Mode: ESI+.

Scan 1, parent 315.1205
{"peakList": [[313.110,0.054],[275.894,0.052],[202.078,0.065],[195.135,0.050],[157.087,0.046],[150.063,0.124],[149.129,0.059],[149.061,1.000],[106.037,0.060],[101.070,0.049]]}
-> [M+H]+ of C18H18O5, probably Diethylene glycol dibenzoate, O=C(OCCOCCOC(=O)c1ccccc1)c1ccccc1. A better scan would help confirm this. Estimated probability 0.83. RT 5.4 min.
Possible structures for C18H18O5 [M+H]+ (probability): Diethylene glycol dibenzoate, O=C(OCCOCCOC(=O)c1ccccc1)c1ccccc1 83% | none of these 17%

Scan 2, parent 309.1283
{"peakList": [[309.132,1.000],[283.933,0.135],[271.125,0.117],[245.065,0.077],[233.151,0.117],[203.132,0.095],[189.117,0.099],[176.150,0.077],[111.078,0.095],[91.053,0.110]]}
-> Ion formula probably C14H22NaO6+. This ion alone may not settle the call. RT 4.5 min.

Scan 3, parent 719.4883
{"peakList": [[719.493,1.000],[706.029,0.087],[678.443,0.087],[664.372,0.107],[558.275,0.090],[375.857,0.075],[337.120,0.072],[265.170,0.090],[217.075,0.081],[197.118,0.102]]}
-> The ion is C36H72NaO12+. This ion alone may not settle the call. RT 6.6 min.

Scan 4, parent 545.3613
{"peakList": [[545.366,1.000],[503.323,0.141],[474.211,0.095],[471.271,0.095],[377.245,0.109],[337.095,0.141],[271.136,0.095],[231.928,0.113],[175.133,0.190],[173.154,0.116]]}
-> Ion formula probably C27H54NaO9+. This ion alone may not settle the call. RT 5.7 min.

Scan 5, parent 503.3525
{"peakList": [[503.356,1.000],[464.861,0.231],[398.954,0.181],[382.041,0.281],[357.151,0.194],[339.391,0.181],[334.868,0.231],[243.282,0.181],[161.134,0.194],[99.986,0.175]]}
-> The ion is C25H52NaO8+. This ion alone may not settle the call. Some main peaks are unassigned, so the spectrum may be mixed. RT 6.0 min.

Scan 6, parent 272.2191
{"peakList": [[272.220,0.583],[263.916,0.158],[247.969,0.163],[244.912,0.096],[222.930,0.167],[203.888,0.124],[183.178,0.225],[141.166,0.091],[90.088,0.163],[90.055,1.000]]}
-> Ion C15H30NO3+, likely [M+H]+ of C15H29NO3; structure open. A better scan would help confirm this. Estimated probability 0.85. RT 5.7 min.

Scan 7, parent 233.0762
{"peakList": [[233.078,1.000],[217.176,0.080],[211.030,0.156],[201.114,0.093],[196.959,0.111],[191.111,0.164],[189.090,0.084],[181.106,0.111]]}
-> Ion formula probably C11H14NaO4+. This ion alone may not settle the call. RT 5.6 min.

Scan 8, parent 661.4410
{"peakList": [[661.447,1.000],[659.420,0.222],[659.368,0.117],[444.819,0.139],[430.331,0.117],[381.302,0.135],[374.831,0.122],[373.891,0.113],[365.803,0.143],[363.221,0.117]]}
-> Ion formula probably C33H66NaO11+. This ion alone may not settle the call. Some main peaks are unassigned, so the spectrum may be mixed. RT 6.3 min.

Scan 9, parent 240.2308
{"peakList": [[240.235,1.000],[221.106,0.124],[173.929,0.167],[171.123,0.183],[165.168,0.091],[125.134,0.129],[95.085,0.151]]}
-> Ion formula probably C15H30NO+. A better scan would help confirm this. RT 4.6 min.

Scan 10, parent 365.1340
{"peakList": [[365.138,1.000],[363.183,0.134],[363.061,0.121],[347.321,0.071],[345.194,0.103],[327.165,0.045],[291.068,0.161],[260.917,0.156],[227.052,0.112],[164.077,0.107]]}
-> Ion formula probably C20H22NaO5+. This ion alone may not settle the call. RT 6.1 min.

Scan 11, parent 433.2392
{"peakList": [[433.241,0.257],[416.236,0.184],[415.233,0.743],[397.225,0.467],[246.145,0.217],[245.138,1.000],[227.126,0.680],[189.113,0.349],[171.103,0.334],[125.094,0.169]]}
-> Ion formula probably C21H37O9+. RT 4.3 min.

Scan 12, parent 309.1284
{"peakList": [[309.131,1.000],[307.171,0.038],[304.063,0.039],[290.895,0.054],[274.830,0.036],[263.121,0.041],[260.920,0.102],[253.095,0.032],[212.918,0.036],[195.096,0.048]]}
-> Precursor loses CH2O2 to 263.121. Ion formula probably C14H22NaO6+. This ion alone may not settle the call. RT 6.3 min.

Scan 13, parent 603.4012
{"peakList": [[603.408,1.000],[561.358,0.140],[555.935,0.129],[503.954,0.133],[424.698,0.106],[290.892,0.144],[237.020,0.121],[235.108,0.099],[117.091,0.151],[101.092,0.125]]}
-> Precursor loses C3H6 to 561.358. Ion formula probably C30H60NaO10+. This ion alone may not settle the call. RT 6.0 min.

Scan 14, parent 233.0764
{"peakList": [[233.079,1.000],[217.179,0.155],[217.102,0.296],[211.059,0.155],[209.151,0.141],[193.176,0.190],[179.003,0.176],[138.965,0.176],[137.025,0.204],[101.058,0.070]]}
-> Ion formula probably C11H14NaO4+. A better scan would help confirm this. RT 5.0 min.

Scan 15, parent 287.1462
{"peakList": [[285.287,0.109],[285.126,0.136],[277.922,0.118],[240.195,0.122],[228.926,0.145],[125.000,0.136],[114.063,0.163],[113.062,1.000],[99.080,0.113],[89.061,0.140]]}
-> Small ions: 113.062 C6H9O2+, 89.061 C4H9O2+. No formula scored well. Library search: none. RT 4.6 min.

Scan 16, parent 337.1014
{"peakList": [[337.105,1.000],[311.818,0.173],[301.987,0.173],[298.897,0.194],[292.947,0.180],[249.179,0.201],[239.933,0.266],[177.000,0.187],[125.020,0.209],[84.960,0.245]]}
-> Ion formula probably C18H18NaO5+. This ion alone may not settle the call. Some main peaks are unassigned, so the spectrum may be mixed. RT 6.0 min.

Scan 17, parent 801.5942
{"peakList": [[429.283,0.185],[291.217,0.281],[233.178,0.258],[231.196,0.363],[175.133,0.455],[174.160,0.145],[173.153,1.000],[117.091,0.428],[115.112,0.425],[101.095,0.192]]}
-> Small ions: 174.160 C8H20N3O+. No formula scored well. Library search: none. RT 6.1 min.

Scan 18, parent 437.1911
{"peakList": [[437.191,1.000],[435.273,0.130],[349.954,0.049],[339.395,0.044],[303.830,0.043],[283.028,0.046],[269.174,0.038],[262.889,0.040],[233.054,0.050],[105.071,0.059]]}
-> Ion formula probably C24H30NaO6+. This ion alone may not settle the call. RT 5.2 min.

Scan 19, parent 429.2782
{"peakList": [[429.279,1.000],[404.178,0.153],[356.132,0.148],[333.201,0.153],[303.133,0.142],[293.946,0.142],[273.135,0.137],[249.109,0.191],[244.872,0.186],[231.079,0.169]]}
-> Ion formula probably C21H42NaO7+. This ion alone may not settle the call. Some main peaks are unassigned, so the spectrum may be mixed. RT 5.0 min.

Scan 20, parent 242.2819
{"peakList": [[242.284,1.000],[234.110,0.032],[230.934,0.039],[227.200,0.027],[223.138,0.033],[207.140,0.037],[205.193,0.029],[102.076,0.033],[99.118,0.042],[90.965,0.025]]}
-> Ion formula probably C16H36N+. A better scan would help confirm this. RT 5.9 min.

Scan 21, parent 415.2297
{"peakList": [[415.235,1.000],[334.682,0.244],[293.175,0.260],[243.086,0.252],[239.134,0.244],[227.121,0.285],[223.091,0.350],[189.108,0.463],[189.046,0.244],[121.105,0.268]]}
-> Ion formula probably C21H35O8+. A better scan would help confirm this. Some main peaks are unassigned, so the spectrum may be mixed. RT 4.3 min.

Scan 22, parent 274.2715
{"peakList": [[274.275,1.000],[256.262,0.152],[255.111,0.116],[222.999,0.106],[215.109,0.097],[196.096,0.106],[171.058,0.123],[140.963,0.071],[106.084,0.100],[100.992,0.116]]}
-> Precursor loses H2O to 256.262. Ion formula probably C16H36NO2+. A better scan would help confirm this. RT 4.6 min.

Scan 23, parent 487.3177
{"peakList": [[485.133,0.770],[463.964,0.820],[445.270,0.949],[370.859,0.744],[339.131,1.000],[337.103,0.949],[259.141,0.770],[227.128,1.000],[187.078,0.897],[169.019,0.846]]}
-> Precursor loses C3H6 to 445.270. Ion formula probably C24H48NaO8+. This ion alone may not settle the call. Some main peaks are unassigned, so the spectrum may be mixed. RT 5.3 min.

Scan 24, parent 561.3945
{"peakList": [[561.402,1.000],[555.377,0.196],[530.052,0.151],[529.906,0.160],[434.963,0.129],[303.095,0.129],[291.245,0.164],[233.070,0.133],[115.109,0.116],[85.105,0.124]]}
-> Ion formula probably C28H58NaO9+. This ion alone may not settle the call. Some main peaks are unassigned, so the spectrum may be mixed. RT 6.3 min.

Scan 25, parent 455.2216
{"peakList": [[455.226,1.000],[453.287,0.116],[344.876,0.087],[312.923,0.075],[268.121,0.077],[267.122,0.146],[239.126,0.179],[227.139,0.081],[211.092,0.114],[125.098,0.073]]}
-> Ion formula probably C21H36NaO9+. RT 4.3 min.

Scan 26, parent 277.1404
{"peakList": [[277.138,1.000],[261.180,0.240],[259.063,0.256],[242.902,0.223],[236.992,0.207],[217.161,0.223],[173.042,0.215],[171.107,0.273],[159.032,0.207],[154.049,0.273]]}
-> The ion is C14H22NaO4+. This ion alone may not settle the call. Some main peaks are unassigned, so the spectrum may be mixed. RT 4.5 min.

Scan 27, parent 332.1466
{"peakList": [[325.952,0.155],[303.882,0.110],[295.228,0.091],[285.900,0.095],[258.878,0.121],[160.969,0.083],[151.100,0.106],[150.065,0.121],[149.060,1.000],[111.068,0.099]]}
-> Ion C18H22NO5+, likely [M+NH4]+ of C18H18O5; structure open. A better scan would help confirm this. Estimated probability 0.71. RT 5.4 min.
Possible structures for C18H18O5 [M+NH4]+ (probability): Diethylene glycol dibenzoate, O=C(OCCOCCOC(=O)c1ccccc1)c1ccccc1 32% | none of these 68%

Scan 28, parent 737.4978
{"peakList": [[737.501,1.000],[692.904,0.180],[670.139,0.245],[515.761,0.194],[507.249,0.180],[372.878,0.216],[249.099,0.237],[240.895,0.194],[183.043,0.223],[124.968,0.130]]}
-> Ion formula probably C36H74NaO13+. This ion alone may not settle the call. RT 6.6 min.

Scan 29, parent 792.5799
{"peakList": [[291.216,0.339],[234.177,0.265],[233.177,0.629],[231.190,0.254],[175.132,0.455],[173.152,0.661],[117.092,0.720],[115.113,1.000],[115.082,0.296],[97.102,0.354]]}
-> Small ions: 97.102 C7H13+. No formula scored well. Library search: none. RT 6.1 min.

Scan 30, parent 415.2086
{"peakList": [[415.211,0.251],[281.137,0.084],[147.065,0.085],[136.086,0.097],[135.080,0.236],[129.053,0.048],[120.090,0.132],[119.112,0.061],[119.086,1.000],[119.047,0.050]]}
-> Ion formula probably C24H31O6+. A better scan would help confirm this. Estimated probability 0.89. RT 5.2 min.

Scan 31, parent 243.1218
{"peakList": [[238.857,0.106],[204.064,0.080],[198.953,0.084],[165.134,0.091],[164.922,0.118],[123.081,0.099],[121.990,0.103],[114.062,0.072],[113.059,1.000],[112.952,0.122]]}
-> Ion formula probably C12H19O5+. This ion alone may not settle the call. Estimated probability 0.86. RT 4.5 min.

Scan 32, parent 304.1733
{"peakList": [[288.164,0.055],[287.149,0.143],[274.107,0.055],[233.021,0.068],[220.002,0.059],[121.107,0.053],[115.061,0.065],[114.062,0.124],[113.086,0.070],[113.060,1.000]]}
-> Precursor loses NH3 to 287.149. Ion formula probably C14H26NO6+. A better scan would help confirm this. Estimated probability 0.71. RT 4.6 min.

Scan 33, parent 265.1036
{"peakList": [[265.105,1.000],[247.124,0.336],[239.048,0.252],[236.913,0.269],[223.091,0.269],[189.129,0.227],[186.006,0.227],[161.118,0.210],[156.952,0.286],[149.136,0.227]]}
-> Ion formula probably C12H18NaO5+. This ion alone may not settle the call. Some main peaks are unassigned, so the spectrum may be mixed. RT 4.7 min.

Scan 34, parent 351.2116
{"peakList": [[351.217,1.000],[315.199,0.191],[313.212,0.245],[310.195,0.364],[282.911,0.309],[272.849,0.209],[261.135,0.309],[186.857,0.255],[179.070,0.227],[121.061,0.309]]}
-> Ion formula probably C18H32NaO5+. This ion alone may not settle the call. RT 4.4 min.

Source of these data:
Sample origin: Homo sapiens
Acquired on: maXis
Method: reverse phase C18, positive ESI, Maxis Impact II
Material: skin swab, chest
Clinical group: healthy
Time: Week 4
Title: Lululemon clothes study
